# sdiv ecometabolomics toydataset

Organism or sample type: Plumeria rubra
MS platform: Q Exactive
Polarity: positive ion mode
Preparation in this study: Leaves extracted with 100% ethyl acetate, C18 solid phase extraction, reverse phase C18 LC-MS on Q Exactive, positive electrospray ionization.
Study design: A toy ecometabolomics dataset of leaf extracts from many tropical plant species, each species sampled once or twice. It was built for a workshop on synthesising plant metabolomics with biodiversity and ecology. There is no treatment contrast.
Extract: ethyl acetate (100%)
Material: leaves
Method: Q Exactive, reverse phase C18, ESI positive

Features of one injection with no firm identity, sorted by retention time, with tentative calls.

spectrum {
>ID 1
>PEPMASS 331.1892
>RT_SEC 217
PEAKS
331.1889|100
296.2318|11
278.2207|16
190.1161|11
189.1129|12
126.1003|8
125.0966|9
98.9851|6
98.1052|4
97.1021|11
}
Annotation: The ion is C18H28NaO4+. This ion alone may not settle the call.

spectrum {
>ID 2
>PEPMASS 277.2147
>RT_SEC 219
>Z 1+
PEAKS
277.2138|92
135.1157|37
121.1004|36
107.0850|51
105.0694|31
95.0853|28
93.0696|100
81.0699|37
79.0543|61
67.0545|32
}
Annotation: Formula candidates: C18H29O2+ (score 0.71, explains 71%). Assuming C18H29O2+: peaks explained: 121.1004 C9H13+, 107.0850 C8H11+, 105.0694 C8H9+, 95.0853 C7H11+, 93.0696 C7H9+, 81.0699 C6H9+, 79.0543 C6H7+, 67.0545 C5H7+.

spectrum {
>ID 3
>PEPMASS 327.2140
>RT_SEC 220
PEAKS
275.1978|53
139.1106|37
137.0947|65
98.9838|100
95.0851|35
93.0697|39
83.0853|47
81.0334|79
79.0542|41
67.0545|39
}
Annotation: Fragments with one fitting formula: 95.0851 C7H11+, 93.0697 C7H9+, 83.0853 C6H11+, 79.0542 C6H7+, 67.0545 C5H7+. Formula candidates: C16H32NaO5+ (score 0.15, explains 100%).

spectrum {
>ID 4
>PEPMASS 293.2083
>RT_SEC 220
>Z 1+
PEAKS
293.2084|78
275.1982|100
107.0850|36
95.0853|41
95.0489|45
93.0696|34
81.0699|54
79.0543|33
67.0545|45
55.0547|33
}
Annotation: Neutral losses: H2O to 275.1982. Fragments with one fitting formula: 95.0853 C7H11+, 93.0696 C7H9+, 81.0699 C6H9+, 79.0543 C6H7+, 67.0545 C5H7+, 55.0547 C4H7+. Formula candidates: C16H30NaO3+ (score 0.19, explains 88%); C13H29N2O5+ (score 0.09, explains 75%).

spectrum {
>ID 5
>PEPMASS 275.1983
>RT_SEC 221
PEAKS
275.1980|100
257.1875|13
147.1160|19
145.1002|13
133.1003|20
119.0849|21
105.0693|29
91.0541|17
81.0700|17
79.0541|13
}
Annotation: Neutral losses: H2O to 257.1875. Fragments with one fitting formula: 105.0693 C8H9+, 81.0700 C6H9+, 79.0541 C6H7+.

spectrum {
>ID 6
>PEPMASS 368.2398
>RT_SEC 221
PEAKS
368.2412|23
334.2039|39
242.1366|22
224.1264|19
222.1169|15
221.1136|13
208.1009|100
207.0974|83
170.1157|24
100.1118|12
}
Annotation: Ion formula probably C18H35NNaO5+. This ion alone may not settle the call.

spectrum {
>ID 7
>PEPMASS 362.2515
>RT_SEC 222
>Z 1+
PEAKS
95.0855|73 C7H11+
93.0699|83 C7H9+
91.0543|84 C7H7+
81.0701|58 C6H9+
81.0337|38 C5H5O+
79.0545|59 C6H7+
69.0703|39 C5H9+
67.0547|100 C5H7+
57.0341|46 C3H5O+
55.0548|77 C4H7+
}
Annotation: Ion C18H36NO6+, likely [M+NH4]+ of C18H32O6; structure open.

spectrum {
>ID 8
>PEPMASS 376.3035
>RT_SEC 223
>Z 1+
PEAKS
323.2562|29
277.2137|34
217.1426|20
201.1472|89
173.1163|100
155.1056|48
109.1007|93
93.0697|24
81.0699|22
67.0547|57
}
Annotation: Ion C20H42NO5+, likely [M+NH4]+ of C20H38O5; structure open.

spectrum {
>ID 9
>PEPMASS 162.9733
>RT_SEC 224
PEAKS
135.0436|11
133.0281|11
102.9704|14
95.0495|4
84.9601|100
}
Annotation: Likely calcium adduct ion: CaC3H7O3S+.

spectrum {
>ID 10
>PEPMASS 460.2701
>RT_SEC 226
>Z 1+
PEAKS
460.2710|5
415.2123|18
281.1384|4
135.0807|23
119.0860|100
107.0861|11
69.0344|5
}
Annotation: Neutral losses: C2H7N to 415.2123. Formula candidates: C26H38NO6+ (score 0.57, explains 100%). Assuming C26H38NO6+: fragments: 415.2123 C24H31O6+, 135.0807 C9H11O+, 119.0860 C9H11+, 107.0861 C8H11+, 69.0344 C4H5O+. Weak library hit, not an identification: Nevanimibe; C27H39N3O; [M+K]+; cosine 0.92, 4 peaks.

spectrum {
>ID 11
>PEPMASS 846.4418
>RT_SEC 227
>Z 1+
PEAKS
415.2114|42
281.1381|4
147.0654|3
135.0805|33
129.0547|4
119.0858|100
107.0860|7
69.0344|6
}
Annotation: Fragments with one fitting formula: 119.0858 C9H11+, 107.0860 C8H11+, 69.0344 C4H5O+.

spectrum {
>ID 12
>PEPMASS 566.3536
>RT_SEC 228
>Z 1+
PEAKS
353.2688|54 C21H37O4+
261.2214|43 C18H29O+
243.2114|27 C18H27+
229.1435|100 C12H21O4+
121.1013|24 C9H13+
109.1017|53 C8H13+
95.0862|40 C7H11+
93.0705|37 C7H9+
81.0707|56 C6H9+
67.0551|59 C5H7+
}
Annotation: Ion C27H52NO11+, likely [M+NH4]+ of C27H48O11; structure open.

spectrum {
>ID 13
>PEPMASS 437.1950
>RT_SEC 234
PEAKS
437.1939|100 C26H29O6+ precursor
213.1641|5 C16H21+
137.1326|9 C10H17+
135.1172|4 C10H15+
123.1170|7 C9H15+
121.1018|6 C9H13+
119.0860|7 C9H11+
109.1018|9 C8H13+
95.0862|13 C7H11+
81.0707|9 C6H9+
}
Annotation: Ion formula probably C26H29O6+. A better scan would help confirm this.

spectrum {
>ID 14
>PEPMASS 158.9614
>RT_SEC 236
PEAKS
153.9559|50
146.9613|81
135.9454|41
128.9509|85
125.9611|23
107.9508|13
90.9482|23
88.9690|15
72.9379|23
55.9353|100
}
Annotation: Likely inorganic or metal-containing ion.

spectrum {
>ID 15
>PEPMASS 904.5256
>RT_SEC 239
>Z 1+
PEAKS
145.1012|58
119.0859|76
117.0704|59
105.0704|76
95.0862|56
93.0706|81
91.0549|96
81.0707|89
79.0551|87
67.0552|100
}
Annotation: Fragments with one fitting formula: 145.1012 C11H13+, 119.0859 C9H11+, 117.0704 C9H9+, 105.0704 C8H9+, 95.0862 C7H11+, 93.0706 C7H9+, 91.0549 C7H7+, 81.0707 C6H9+, 79.0551 C6H7+, 67.0552 C5H7+.

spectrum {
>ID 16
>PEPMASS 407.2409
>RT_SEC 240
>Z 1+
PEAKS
407.2418|100 C21H36NaO6+ precursor
389.2307|16 C21H34NaO5+ loss of H2O
381.4155|9
361.1984|92 C19H30NaO5+ loss of C2H6O
321.1663|14 C16H26NaO5+ loss of C5H10O
280.1643|83
169.0472|44 C6H10NaO4+
156.0395|23
113.0212|7 C3H6NaO3+
97.0264|15 C3H6NaO2+
}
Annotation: Ion formula probably C21H36NaO6+. This ion alone may not settle the call.

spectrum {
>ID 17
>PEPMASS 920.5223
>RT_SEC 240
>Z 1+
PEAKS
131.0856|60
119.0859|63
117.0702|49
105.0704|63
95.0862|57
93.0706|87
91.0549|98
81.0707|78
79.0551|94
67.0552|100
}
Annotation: Fragments with one fitting formula: 131.0856 C10H11+, 119.0859 C9H11+, 117.0702 C9H9+, 105.0704 C8H9+, 95.0862 C7H11+, 93.0706 C7H9+, 91.0549 C7H7+, 81.0707 C6H9+, 79.0551 C6H7+, 67.0552 C5H7+. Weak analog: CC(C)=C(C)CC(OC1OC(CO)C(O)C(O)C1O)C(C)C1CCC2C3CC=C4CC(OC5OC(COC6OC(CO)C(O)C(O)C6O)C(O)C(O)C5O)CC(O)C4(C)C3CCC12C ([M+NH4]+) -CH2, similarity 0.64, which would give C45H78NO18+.

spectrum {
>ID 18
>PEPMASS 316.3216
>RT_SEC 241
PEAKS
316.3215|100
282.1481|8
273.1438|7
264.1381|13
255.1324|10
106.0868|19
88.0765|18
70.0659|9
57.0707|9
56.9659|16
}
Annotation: The ion is C19H42NO2+. A better scan would help confirm this.

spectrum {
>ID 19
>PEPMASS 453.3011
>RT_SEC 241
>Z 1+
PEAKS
435.3350|100
407.2892|83
389.3231|78
301.2166|92 C20H29O2+ loss of C9H12O2
299.2013|77 C20H27O2+ loss of C9H14O2
135.1172|75 C10H15+
121.1017|81 C9H13+
119.0862|85 C9H11+
107.0862|91 C8H11+
95.0863|98 C7H11+
}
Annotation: The ion is C29H41O4+. A better scan would help confirm this.

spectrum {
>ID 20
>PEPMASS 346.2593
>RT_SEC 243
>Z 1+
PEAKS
211.1328|22
193.1225|25
151.1119|18 C10H15O+ loss of C8H21NO4
97.1018|23 C7H13+
83.0863|100 C6H11+
81.0706|31 C6H9+
81.0343|50 C5H5O+
69.0344|45 C4H5O+
67.0551|17 C5H7+
55.0552|58 C4H7+
}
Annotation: Ion C18H36NO5+, likely [M+NH4]+ of C18H32O5; structure open.

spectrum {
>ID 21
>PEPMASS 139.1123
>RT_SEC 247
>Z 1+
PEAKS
139.1123|51 C9H15O+ precursor
97.0657|9 C6H9O+ loss of C3H6
95.0864|10 C7H11+ loss of C2H4O
93.0708|21 C7H9+ loss of C2H6O
83.0501|100 C5H7O+ loss of C4H8
79.0553|25 C6H7+ loss of C3H8O
69.0709|11 C5H9+ loss of C4H6O
67.0553|9 C5H7+ loss of C4H8O
57.0346|9 C3H5O+ loss of C6H10
55.0554|15
}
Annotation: Ion C9H15O+, likely [M+H]+ of C9H14O; structure open.
Ranked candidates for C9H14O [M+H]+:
- 2,4-Nonadienal, CCCCC=CC=CC=O, p=0.25
- 2-pentylfuran, CCCCCc1ccco1, p=0.09
- not listed, p=0.66

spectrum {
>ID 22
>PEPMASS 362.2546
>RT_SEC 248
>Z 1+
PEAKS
211.1334|50
193.1227|37 C12H17O2+ loss of C6H19NO4
97.1019|42 C7H13+
85.0294|22 C4H5O2+
83.0864|49 C6H11+
81.0708|47 C6H9+
81.0344|33 C5H5O+
79.0553|25 C6H7+
69.0709|37 C5H9+
55.0553|100 C4H7+
}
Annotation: Ion C18H36NO6+, likely [M+NH4]+ of C18H32O6; structure open.

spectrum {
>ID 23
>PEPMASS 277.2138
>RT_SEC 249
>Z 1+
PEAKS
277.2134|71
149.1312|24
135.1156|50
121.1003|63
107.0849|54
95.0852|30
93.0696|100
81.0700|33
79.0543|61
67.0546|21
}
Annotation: Fragments with one fitting formula: 107.0849 C8H11+, 95.0852 C7H11+, 81.0700 C6H9+, 67.0546 C5H7+.

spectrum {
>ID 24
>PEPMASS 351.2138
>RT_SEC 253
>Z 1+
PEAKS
351.2142|56 C18H32NaO5+ precursor
213.1099|4 C9H18NaO4+ loss of C9H14O
196.1065|4
195.0989|100 C9H16NaO3+ loss of C9H16O2
179.1432|4
179.1040|13 C9H16NaO2+ loss of C9H16O3
166.0964|15
137.0937|12 C7H14NaO+
82.0030|12
67.0551|3
}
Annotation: Ion C18H32NaO5+, likely [M+Na]+ of C18H32O5; structure open.

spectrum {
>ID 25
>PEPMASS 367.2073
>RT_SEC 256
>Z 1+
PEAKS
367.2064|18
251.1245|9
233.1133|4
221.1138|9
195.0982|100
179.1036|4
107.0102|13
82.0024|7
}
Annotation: Ion formula probably C18H32NaO6+. This ion alone may not settle the call.

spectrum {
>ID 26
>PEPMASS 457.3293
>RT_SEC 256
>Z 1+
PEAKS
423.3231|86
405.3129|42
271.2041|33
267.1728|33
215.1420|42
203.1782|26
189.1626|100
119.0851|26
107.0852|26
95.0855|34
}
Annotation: The ion is C29H45O4+. A better scan would help confirm this.

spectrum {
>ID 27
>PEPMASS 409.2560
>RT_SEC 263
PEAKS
409.2576|93 C21H38NaO6+ precursor
321.1675|100 C16H26NaO5+ loss of C5H12O
281.1361|93 C13H22NaO5+ loss of C8H16O
149.1325|35 C11H17+
121.1015|56 C9H13+
119.0859|41 C9H11+
109.1017|43 C8H13+
107.0860|38 C8H11+
95.0861|72 C7H11+
81.0706|38 C6H9+
}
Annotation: Ion C21H38NaO6+, likely [M+Na]+ of C21H38O6; structure open. This ion alone may not settle the call.

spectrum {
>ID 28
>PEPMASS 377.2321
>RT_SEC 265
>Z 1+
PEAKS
377.2310|100 C20H34NaO5+ precursor
360.2284|7 C20H33NaO4+•
359.2205|10 C20H32NaO4+ loss of H2O
331.1897|12 C18H28NaO4+ loss of C2H6O
290.1862|20
275.1621|11 C15H24NaO3+ loss of C5H10O2
235.1310|10 C12H20NaO3+ loss of C8H14O2
133.0633|8 C7H10NaO+
123.0423|8 C5H8NaO2+
110.0344|7
}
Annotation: Ion C20H34NaO5+, likely [M+Na]+ of C20H34O5; structure open.

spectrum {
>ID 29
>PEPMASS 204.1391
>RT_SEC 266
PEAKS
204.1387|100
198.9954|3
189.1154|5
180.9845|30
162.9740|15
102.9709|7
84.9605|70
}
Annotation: Likely inorganic or metal-containing ion.

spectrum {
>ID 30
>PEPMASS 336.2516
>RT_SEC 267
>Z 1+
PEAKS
336.2516|63 C18H35NNaO3+ precursor
318.2412|11 C18H33NNaO2+ loss of H2O
220.1309|12 C11H19NNaO2+ loss of C7H16O
194.1155|13 C9H17NNaO2+ loss of C9H18O
180.0999|7 C8H15NNaO2+ loss of C10H20O
165.1126|28
136.0733|7 C6H11NNaO+
108.0424|7 C4H7NNaO+
94.0270|26 C3H5NNaO+
81.0194|100
}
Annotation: Ion C18H35NNaO3+, likely [M+Na]+ of C18H35NO3; structure open.
